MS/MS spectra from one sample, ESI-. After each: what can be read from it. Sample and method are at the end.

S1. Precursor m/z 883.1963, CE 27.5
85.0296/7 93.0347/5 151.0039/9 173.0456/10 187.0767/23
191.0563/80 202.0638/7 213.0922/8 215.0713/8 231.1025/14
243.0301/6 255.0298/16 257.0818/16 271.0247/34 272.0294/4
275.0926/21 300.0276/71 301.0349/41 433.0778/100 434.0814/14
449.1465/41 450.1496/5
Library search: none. No confident formula. Low-mass fragments fit 93.0347 C6H5O-, 85.0296 C4H5O2-.

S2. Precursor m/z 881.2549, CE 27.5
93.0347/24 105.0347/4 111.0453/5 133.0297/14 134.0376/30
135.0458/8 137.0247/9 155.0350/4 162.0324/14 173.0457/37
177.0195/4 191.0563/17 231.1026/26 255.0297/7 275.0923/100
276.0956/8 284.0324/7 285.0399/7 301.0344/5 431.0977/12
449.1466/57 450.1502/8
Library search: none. No confident formula. Low-mass fragments fit 111.0453 C6H7O2-, 93.0347 C6H5O-. Often a marker: 93.0347 (phenolate); isomers are possible.

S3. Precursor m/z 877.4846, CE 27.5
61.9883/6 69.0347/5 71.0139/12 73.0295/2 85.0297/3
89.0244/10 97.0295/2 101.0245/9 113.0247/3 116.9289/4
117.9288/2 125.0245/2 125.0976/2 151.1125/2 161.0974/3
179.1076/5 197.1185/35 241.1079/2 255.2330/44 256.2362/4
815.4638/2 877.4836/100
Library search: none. No confident formula. Low-mass fragments fit 113.0247 C5H5O3-, 101.0245 C4H5O3-, 89.0244 C3H5O3-, 85.0297 C4H5O2-, 71.0139 C3H3O2-, 69.0347 C4H5O-. Often a marker: 89.0244 (lactate); isomers are possible.

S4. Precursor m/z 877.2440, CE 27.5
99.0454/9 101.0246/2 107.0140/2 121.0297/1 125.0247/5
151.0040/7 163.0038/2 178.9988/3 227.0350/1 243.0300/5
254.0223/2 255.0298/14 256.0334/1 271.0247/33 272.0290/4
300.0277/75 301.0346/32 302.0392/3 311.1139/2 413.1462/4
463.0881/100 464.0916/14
Best ion formula, uncertain: C40H45O22-.
Peak assignments: 99.0454 C5H7O2- | 125.0247 C6H5O3- | 243.0300 C13H7O5- | 300.0277 C15H8O7-• | 301.0346 C15H9O7- | 413.1462 C19H25O10- | 463.0881 C21H19O12-

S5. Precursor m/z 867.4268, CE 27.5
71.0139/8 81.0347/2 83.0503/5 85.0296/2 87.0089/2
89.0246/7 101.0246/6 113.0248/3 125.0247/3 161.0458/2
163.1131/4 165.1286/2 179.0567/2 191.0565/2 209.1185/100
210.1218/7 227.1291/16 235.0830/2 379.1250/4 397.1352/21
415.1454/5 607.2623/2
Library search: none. No confident formula. Low-mass fragments fit 101.0246 C4H5O3-, 89.0246 C3H5O3-, 71.0139 C3H3O2-.

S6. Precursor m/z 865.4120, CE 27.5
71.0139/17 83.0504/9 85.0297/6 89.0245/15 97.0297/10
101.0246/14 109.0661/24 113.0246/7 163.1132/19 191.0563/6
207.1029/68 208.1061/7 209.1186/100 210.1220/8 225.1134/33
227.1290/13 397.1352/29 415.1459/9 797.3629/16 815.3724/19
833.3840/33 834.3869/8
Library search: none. No confident formula. Low-mass fragments fit 163.1132 C11H15O-, 113.0246 C5H5O3-, 109.0661 C7H9O-, 101.0246 C4H5O3-, 97.0297 C5H5O2-, 89.0245 C3H5O3-, 85.0297 C4H5O2-, 83.0504 C5H7O-, 71.0139 C3H3O2-.

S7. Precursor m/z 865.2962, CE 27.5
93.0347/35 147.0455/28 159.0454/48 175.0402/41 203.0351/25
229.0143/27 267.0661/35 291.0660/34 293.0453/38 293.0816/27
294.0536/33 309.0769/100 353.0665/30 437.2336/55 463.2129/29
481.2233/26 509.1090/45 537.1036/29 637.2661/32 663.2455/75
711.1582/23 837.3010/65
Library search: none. No confident formula. Losses from the precursor: CO to 837.3010. Low-mass fragments fit 93.0347 C6H5O-. Often a marker: 93.0347 (phenolate); isomers are possible.

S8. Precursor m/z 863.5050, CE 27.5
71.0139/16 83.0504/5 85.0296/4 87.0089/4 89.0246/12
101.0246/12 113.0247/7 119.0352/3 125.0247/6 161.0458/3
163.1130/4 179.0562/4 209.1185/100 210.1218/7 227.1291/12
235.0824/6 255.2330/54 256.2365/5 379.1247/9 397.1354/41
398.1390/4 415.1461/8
Best ion formula, uncertain: C43H75O17-.
Peak assignments: 71.0139 C3H3O2- | 83.0504 C5H7O- | 85.0296 C4H5O2- | 89.0246 C3H5O3- | 101.0246 C4H5O3- | 113.0247 C5H5O3- | 125.0247 C6H5O3- | 209.1185 C12H17O3- | 227.1291 C12H19O4- | 235.0824 C9H15O7- | 255.2330 C16H31O2- | 379.1247 C15H23O11- | 397.1354 C15H25O12- | 415.1461 C15H27O13-

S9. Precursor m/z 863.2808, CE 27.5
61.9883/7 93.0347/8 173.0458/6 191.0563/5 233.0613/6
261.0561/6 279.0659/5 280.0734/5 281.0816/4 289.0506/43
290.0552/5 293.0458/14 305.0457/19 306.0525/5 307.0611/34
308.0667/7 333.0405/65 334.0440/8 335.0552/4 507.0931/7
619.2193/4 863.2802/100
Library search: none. No confident formula. Low-mass fragments fit 173.0458 C7H9O5-, 93.0347 C6H5O-.

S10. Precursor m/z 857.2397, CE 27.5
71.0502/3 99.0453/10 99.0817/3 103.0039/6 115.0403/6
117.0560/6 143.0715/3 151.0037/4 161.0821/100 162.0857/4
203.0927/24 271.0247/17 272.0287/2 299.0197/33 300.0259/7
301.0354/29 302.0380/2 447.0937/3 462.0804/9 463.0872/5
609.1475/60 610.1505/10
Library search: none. No confident formula. Low-mass fragments fit 161.0821 C7H13O4-, 117.0560 C5H9O3-, 115.0403 C5H7O3-, 103.0039 C3H3O4-, 99.0453 C5H7O2-.

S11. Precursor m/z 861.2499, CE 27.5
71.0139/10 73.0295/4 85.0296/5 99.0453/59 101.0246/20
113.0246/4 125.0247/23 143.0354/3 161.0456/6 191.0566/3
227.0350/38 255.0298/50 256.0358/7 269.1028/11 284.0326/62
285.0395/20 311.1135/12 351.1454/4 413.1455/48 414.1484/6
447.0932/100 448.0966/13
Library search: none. No confident formula. Low-mass fragments fit 125.0247 C6H5O3-, 101.0246 C4H5O3-, 99.0453 C5H7O2-, 85.0296 C4H5O2-, 71.0139 C3H3O2-.

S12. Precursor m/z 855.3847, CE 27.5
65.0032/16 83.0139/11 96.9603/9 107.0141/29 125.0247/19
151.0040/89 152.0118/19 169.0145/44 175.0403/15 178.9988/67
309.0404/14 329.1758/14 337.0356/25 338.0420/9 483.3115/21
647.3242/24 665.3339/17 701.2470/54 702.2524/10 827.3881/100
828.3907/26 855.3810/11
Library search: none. No confident formula. Low-mass fragments fit 125.0247 C6H5O3-, 83.0139 C4H3O2-.

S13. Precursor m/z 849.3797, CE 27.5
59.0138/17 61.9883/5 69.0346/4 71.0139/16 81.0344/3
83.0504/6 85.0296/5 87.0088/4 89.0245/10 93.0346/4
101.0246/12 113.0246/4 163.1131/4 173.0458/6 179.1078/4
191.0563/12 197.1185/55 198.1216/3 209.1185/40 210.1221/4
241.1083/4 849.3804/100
Best ion formula, uncertain: C39H61O20-.
Peak assignments: 59.0138 C2H3O2- | 69.0346 C4H5O- | 71.0139 C3H3O2- | 81.0344 C5H5O- | 83.0504 C5H7O- | 85.0296 C4H5O2- | 87.0088 C3H3O3- | 89.0245 C3H5O3- | 93.0346 C6H5O- | 101.0246 C4H5O3- | 113.0246 C5H5O3- | 163.1131 C11H15O- | 173.0458 C7H9O5- | 179.1078 C11H15O2- | 191.0563 C7H11O6- | 197.1185 C11H17O3- | 209.1185 C12H17O3- | 241.1083 C12H17O5- | 849.3804 C39H61O20- (precursor)

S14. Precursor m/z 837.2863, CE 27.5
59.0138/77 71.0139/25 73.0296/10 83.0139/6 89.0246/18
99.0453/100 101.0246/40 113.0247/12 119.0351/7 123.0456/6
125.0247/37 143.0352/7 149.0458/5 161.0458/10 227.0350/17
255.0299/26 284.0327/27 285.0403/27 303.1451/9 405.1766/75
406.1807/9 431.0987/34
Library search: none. No confident formula. Low-mass fragments fit 161.0458 C6H9O5-, 143.0352 C6H7O4-, 125.0247 C6H5O3-, 123.0456 C7H7O2-, 119.0351 C4H7O4-, 113.0247 C5H5O3-, 101.0246 C4H5O3-, 99.0453 C5H7O2-, 89.0246 C3H5O3-, 83.0139 C4H3O2-, 73.0296 C3H5O2-, 71.0139 C3H3O2-, 59.0138 C2H3O2-. Often a marker: 89.0246 (lactate); isomers are possible.

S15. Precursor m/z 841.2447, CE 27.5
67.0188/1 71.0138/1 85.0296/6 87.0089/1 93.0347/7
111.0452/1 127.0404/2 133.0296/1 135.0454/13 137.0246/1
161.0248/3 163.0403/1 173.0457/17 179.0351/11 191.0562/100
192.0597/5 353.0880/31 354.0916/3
Best ion formula, uncertain: C37H45O22-.
Peak assignments: 85.0296 C4H5O2- | 93.0347 C6H5O- | 135.0454 C8H7O2- | 173.0457 C7H9O5- | 179.0351 C9H7O4- | 191.0562 C7H11O6- | 353.0880 C16H17O9-

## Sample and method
Source given for the study: Houttuynia cordata
Instrument: Q Exactive
Project: Reference metabolome of Houttuynia cordata, several tissues, redundant spectra removed
